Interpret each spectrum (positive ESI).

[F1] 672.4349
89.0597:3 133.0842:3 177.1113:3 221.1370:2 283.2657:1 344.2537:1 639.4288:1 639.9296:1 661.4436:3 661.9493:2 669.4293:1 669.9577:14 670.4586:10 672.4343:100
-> Small ions: 89.0597 C4H9O2+. Possible markers: 89.0597 (polyethylene glycol unit). No confident formula. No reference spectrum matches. Observed at 7.4 min.

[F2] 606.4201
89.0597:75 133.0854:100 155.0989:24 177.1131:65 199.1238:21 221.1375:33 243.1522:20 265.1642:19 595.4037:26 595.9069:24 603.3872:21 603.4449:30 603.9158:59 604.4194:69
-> Small ions: 89.0597 C4H9O2+. Possible markers: 89.0597 (polyethylene glycol unit). No confident formula. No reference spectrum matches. Observed at 7.4 min.

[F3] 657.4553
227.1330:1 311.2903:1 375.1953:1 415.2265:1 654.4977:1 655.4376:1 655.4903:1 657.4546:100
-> Ion formula probably C34H66NaO10+. A better scan would help confirm this. Observed at 7.5 min.

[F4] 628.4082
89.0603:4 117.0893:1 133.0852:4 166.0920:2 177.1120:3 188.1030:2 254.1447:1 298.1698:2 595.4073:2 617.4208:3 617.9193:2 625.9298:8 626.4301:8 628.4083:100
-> Ion formula probably C30H62NO10S+. A better scan would help confirm this. Observed at 7.5 min.

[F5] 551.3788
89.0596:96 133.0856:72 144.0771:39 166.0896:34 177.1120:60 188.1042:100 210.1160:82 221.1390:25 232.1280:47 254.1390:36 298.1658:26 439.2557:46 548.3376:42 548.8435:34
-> Small ions: 89.0596 C4H9O2+. Possible markers: 89.0596 (polyethylene glycol unit). No confident formula. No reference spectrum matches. Observed at 7.5 min.

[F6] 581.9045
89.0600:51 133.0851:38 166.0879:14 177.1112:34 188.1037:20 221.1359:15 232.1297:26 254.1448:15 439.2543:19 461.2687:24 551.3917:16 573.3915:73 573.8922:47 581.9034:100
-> Small ions: 89.0600 C4H9O2+. Possible markers: 89.0600 (polyethylene glycol unit). No confident formula. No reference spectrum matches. Observed at 7.5 min.

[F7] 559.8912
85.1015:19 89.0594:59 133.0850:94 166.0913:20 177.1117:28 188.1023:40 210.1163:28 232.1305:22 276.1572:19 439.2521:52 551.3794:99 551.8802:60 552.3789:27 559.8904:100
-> Small ions: 89.0594 C4H9O2+, 85.1015 C6H13+. Possible markers: 89.0594 (polyethylene glycol unit). No confident formula. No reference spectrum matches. Observed at 7.5 min.

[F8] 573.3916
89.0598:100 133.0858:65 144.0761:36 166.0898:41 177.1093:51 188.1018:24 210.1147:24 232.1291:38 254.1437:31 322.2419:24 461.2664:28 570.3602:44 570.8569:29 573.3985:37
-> Small ions: 144.0761 C5H10N3O2+, 133.0858 C6H13O3+, 89.0598 C4H9O2+. Possible markers: 133.0858 (polyethylene glycol unit), 89.0598 (polyethylene glycol unit). No confident formula. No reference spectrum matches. Observed at 7.5 min.

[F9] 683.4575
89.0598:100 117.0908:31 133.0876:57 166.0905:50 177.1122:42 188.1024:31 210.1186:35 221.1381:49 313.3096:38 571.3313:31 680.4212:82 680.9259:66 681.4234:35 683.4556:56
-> Small ions: 89.0598 C4H9O2+. Possible markers: 89.0598 (polyethylene glycol unit). No confident formula. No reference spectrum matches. Observed at 7.4 min.

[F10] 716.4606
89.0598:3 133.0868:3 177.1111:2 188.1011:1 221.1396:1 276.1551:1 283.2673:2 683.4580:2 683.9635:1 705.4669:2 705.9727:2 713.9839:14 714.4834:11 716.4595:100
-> Ion formula probably C34H70NO12S+. A better scan would help confirm this. Observed at 7.4 min.

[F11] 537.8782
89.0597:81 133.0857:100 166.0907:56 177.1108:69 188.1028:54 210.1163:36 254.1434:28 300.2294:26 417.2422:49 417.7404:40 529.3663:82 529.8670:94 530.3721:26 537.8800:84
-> Small ions: 89.0597 C4H9O2+. Possible markers: 89.0597 (polyethylene glycol unit). No confident formula. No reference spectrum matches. Observed at 7.5 min.

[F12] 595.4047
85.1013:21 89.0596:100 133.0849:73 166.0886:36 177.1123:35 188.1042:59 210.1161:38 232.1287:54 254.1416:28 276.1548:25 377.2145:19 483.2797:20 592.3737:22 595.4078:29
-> Small ions: 89.0596 C4H9O2+, 85.1013 C6H13+. Possible markers: 89.0596 (polyethylene glycol unit). No confident formula. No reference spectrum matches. Observed at 7.5 min.

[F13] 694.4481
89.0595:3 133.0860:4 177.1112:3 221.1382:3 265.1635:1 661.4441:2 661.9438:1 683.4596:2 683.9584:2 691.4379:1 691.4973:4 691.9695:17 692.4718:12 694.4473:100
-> Small ions: 133.0860 C6H13O3+, 89.0595 C4H9O2+. Possible markers: 133.0860 (polyethylene glycol unit), 89.0595 (polyethylene glycol unit). No confident formula. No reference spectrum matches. Observed at 7.4 min.

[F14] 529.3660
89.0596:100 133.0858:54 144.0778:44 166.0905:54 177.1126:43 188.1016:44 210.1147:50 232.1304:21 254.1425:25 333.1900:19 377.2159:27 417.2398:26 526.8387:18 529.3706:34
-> Small ions: 133.0858 C6H13O3+, 89.0596 C4H9O2+. Possible markers: 133.0858 (polyethylene glycol unit), 89.0596 (polyethylene glycol unit). No confident formula. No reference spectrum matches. Observed at 7.5 min.

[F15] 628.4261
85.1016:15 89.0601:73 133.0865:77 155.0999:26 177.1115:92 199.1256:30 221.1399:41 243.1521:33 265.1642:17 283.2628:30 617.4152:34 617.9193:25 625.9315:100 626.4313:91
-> Small ions: 133.0865 C6H13O3+, 89.0601 C4H9O2+, 85.1016 C6H13+. Possible markers: 133.0865 (polyethylene glycol unit), 89.0601 (polyethylene glycol unit). No confident formula. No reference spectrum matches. Observed at 7.4 min.
